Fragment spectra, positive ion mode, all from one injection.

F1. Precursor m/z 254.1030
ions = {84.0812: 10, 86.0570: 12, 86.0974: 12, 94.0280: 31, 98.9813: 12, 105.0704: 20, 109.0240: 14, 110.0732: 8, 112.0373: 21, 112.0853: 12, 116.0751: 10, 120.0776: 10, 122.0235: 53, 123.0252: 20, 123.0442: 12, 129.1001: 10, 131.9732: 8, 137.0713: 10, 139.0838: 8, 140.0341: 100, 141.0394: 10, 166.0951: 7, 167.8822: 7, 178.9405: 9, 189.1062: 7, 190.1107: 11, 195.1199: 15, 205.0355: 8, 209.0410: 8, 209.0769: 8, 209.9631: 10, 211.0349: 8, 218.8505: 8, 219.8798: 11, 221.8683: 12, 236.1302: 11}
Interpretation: C12H16NO5+; most likely C12H15NO5 as [M+H]+. No structure assigned. Eluted at 119 s.
Fragment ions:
m/z 140.0341 C6H6NO3+
m/z 123.0442 C7H7O2+
m/z 122.0235 C6H4NO2+
m/z 105.0704 C8H9+
m/z 94.0280 C5H4NO+
m/z 86.0974 C5H12N+
m/z 84.0812 C5H10N+

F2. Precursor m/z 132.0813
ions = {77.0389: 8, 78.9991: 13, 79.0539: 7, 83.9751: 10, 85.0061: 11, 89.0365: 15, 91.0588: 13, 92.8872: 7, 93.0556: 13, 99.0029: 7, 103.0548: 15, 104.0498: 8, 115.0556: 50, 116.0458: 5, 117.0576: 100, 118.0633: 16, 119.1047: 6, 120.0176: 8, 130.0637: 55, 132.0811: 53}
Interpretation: Composition C9H10N+; not identified further. This scan alone may not settle the call. Eluted at 123 s.

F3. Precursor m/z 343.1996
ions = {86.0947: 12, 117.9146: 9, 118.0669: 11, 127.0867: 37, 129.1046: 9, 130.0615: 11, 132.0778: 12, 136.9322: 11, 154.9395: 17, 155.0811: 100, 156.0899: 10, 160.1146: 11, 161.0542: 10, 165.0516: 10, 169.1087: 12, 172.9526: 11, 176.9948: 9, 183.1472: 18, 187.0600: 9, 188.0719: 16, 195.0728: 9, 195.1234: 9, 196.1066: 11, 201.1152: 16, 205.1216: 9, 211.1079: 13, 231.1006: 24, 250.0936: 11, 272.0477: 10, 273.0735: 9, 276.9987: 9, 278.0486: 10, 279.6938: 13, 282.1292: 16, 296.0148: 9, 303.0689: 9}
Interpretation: Ion formula probably C15H27N4O5+. This scan alone may not settle the call. Eluted at 124 s.
Fragment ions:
m/z 250.0936 C12H14N2O4+•
m/z 211.1079 C10H15N2O3+
m/z 205.1216 C13H17O2+
m/z 201.1152 C13H15NO+•
m/z 195.0728 C4H11N4O5+
m/z 187.0600 C8H11O5+
m/z 169.1087 C7H13N4O+
m/z 165.0516 C4H9N2O5+
m/z 155.0811 C7H11N2O2+
m/z 130.0615 C4H8N3O2+
m/z 127.0867 C6H11N2O+

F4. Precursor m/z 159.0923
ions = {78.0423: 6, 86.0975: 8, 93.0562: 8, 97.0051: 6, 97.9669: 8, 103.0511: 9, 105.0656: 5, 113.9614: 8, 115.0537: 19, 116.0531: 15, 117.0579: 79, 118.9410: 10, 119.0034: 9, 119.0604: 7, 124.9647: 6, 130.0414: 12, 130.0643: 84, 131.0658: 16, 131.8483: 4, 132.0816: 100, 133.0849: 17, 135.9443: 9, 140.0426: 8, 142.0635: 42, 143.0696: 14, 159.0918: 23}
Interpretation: C10H11N2+; most likely C10H10N2 as [M+H]+. No structure assigned. Likely class: Indoles and derivatives. This scan alone may not settle the call. Eluted at 127 s.
Chance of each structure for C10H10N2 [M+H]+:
0.35 1,2,3,4-tetrahydropyrrolo[2,3-b]indole, c1ccc2c3c([nH]c2c1)NCC3
0.09 3-(aziridin-2-yl)-1H-indole, c1ccc2c(C3CN3)c[nH]c2c1
0.06 2-(1H-indol-3-yl)ethanimine, N=CCc1c[nH]c2ccccc12
0.50 something else
Fragment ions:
m/z 159.0918 C10H11N2+ precursor
m/z 132.0816 C9H10N+
m/z 130.0643 C9H8N+
m/z 117.0579 C8H7N+•
m/z 115.0537 C9H7+

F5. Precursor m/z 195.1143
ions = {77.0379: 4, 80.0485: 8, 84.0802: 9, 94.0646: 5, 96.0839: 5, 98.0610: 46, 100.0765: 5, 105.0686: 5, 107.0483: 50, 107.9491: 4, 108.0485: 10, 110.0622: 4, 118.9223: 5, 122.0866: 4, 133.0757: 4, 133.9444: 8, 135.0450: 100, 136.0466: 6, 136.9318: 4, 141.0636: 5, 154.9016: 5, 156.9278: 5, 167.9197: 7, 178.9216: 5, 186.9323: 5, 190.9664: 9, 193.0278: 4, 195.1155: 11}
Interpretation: No confident match or formula. Eluted at 131 s.

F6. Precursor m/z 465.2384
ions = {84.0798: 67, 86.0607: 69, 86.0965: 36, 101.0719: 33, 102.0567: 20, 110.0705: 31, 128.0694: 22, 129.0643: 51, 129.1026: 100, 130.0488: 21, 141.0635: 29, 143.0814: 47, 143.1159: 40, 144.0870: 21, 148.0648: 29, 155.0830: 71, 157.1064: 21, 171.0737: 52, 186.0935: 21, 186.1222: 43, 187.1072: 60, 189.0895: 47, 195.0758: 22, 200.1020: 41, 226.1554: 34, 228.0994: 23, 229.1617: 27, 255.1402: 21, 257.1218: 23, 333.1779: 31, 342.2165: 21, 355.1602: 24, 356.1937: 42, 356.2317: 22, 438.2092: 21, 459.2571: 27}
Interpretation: Fragments with one fitting formula: 143.0814 C6H11N2O2+, 129.1026 C6H13N2O+, 110.0705 C5H8N3+, 86.0965 C5H12N+, 86.0607 C4H8NO+, 84.0798 C5H10N+. Possible markers: 110.0705 (histidine immonium), 86.0965 (leucine or isoleucine immonium), 84.0798 (lysine or pipecolate immonium). Eluted at 134 s.

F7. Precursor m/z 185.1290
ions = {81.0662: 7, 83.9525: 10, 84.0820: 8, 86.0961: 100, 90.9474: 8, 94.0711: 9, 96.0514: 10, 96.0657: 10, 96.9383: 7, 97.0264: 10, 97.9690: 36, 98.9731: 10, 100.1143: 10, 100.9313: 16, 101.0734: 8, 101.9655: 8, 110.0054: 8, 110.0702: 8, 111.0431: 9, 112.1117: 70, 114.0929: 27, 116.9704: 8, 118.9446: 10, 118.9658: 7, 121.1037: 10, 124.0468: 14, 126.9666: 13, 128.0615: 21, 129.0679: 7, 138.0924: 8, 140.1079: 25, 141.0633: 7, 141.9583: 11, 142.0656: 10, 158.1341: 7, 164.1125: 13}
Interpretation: Ion formula probably C9H17N2O2+. Likely class: Carboxylic acids and derivatives. Eluted at 148 s.
Fragment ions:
m/z 140.1079 C8H14NO+
m/z 112.1117 C7H14N+
m/z 111.0431 C6H7O2+
m/z 86.0961 C5H12N+

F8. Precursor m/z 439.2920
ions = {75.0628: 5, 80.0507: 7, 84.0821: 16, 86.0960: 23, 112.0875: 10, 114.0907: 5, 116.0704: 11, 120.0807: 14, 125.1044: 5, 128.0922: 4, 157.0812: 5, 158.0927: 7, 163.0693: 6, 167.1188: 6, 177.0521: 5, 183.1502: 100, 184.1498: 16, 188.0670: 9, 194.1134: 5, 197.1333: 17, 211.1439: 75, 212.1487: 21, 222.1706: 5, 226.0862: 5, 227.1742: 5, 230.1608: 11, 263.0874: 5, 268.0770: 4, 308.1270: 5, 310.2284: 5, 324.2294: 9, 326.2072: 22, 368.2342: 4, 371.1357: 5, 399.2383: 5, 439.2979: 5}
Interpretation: Ion formula probably C22H39N4O5+. Eluted at 160 s.
Fragment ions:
m/z 368.2342 C22H30N3O2+
m/z 326.2072 C16H28N3O4+
m/z 310.2284 C20H28N3+
m/z 227.1742 C12H23N2O2+
m/z 226.0862 C14H12NO2+
m/z 222.1706 C10H24NO4+
m/z 211.1439 C11H19N2O2+
m/z 197.1333 C15H17+
m/z 194.1134 C6H16N3O4+
m/z 188.0670 C6H10N3O4+
m/z 183.1502 C10H19N2O+
m/z 167.1188 C9H15N2O+
m/z 158.0927 C6H12N3O2+
m/z 120.0807 C8H10N+
m/z 116.0704 C5H10NO2+
m/z 114.0907 C6H12NO+
m/z 112.0875 C5H10N3+
m/z 86.0960 C5H12N+

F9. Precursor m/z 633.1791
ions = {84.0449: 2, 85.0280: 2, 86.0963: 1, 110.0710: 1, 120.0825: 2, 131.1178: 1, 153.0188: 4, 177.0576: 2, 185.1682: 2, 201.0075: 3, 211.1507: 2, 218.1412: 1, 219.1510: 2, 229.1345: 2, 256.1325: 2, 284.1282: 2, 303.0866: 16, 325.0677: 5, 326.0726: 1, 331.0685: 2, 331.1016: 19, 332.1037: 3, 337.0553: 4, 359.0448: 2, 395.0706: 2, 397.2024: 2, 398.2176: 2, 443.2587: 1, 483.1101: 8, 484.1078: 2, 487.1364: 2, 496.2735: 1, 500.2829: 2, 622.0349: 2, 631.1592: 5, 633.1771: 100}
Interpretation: Fragments with one fitting formula: 110.0710 C5H8N3+, 86.0963 C5H12N+, 85.0280 C4H5O2+, 84.0449 C4H6NO+. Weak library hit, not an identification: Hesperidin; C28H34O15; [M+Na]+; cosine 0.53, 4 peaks. Eluted at 170 s.

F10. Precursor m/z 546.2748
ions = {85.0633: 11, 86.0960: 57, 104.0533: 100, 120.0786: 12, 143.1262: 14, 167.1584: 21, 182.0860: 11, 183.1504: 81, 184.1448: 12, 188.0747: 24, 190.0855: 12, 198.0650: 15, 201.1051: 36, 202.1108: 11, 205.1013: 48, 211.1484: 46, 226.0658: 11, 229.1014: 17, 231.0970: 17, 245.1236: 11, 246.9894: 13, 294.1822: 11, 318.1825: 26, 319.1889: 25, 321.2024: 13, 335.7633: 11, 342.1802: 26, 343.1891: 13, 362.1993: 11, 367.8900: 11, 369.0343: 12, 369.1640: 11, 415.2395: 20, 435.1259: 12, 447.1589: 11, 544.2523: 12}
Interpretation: Ion formula probably C27H40N5O5S+. Eluted at 180 s.
Chance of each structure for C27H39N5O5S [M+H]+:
0.06 CSCCC(N)C(=O)N1CCCC1C(=O)NC(CC(C)C)C(=O)NC(Cc1c[nH]c2ccccc12)C(=O)O (in silico)
0.04 CCC(C)C(NC(=O)C1CCCN1C(=O)C(N)CCSC)C(=O)NC(Cc1c[nH]c2ccccc12)C(=O)O (in silico)
0.90 something else
Fragment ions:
m/z 447.1589 C20H25N5O5S+•
m/z 369.1640 C21H25N2O2S+
m/z 294.1822 C15H24N3O3+
m/z 245.1236 C9H17N4O4+
m/z 231.0970 C9H15N2O5+
m/z 211.1484 C16H19+
m/z 201.1051 C9H17N2OS+
m/z 190.0855 C11H12NO2+
m/z 188.0747 C8H14NO2S+
m/z 184.1448 C9H18N3O+
m/z 104.0533 C4H10NS+
m/z 86.0960 C5H12N+

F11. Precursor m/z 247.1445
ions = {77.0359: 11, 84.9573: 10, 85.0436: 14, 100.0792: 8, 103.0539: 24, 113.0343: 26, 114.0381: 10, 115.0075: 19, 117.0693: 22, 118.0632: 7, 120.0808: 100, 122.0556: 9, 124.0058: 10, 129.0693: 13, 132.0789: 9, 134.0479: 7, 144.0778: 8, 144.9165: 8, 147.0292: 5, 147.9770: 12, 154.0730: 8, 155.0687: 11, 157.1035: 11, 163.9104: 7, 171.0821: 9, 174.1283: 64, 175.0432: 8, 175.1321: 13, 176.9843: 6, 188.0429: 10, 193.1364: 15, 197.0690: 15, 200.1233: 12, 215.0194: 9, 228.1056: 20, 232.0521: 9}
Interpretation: Ion formula probably C14H19N2O2+. Eluted at 182 s.
Fragment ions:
m/z 174.1283 C12H16N+
m/z 129.0693 C10H9+
m/z 120.0808 C8H10N+
m/z 117.0693 C9H9+
m/z 113.0343 C4H5N2O2+
m/z 103.0539 C8H7+

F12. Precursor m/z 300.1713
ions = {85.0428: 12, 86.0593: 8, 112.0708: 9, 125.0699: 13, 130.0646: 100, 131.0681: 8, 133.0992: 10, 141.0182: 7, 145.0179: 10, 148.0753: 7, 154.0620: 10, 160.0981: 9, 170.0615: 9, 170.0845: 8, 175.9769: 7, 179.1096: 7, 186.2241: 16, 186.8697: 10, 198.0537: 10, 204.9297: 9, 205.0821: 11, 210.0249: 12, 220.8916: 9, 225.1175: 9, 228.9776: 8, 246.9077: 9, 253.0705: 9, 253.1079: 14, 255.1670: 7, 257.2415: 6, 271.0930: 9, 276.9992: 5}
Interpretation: Ion formula probably C17H22N3O2+. Eluted at 190 s.
Fragment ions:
m/z 154.0620 C6H8N3O2+
m/z 148.0753 C9H10NO+
m/z 130.0646 C9H8N+
m/z 86.0593 C4H8NO+

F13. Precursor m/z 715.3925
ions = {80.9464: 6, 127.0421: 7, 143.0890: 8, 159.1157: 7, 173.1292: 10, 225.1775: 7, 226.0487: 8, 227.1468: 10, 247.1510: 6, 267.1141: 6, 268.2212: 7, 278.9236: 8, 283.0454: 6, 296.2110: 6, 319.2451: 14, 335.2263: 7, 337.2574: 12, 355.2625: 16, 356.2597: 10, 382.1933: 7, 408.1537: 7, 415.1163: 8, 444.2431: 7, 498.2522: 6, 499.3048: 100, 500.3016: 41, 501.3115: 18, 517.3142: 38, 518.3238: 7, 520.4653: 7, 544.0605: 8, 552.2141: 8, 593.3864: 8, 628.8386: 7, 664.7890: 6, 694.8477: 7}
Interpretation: Ion formula probably C36H59O14+. This ion alone may not settle the call. Eluted at 226 s.

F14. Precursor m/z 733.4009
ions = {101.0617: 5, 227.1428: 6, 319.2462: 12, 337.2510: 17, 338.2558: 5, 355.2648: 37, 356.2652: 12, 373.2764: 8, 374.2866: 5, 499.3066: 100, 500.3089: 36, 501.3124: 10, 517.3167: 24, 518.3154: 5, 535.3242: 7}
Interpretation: C36H61O15+; most likely C36H60O15 as [M+H]+. No structure assigned. Eluted at 227 s.

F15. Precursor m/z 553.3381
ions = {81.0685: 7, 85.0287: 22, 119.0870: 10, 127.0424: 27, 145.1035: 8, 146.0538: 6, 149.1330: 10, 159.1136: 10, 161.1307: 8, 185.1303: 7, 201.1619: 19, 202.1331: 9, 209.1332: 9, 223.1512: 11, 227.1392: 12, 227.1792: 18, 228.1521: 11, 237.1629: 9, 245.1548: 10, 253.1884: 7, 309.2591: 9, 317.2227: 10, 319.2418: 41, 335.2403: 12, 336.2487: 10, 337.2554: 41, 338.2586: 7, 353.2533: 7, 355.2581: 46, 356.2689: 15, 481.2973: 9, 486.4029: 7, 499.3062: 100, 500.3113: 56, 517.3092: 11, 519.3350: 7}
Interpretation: Composition C30H49O9+; not identified further. Likely class: Steroids and steroid derivatives. This scan alone may not settle the call. Eluted at 238 s.
Fragment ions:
m/z 500.3113 C30H44O6+•
m/z 499.3062 C30H43O6+
m/z 481.2973 C30H41O5+
m/z 356.2689 C24H36O2+•
m/z 353.2533 C17H37O7+
m/z 309.2591 C23H33+
m/z 245.1548 C16H21O2+
m/z 237.1629 C18H21+
m/z 228.1521 C16H20O+•
m/z 227.1792 C17H23+
m/z 209.1332 C16H17+
m/z 149.1330 C11H17+
m/z 85.0287 C4H5O2+

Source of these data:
Sample origin: Bifidobacterium angulatum
Instrument: maXis
Study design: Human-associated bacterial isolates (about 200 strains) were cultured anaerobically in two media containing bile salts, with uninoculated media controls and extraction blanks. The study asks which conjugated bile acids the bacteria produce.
Medium: fecal culture medium with bile salts
Extract: methanol
Material: bacterial culture
Strain: Bifidobacterium angulatum F16_22
Time: 72 h anaerobic incubation
Method: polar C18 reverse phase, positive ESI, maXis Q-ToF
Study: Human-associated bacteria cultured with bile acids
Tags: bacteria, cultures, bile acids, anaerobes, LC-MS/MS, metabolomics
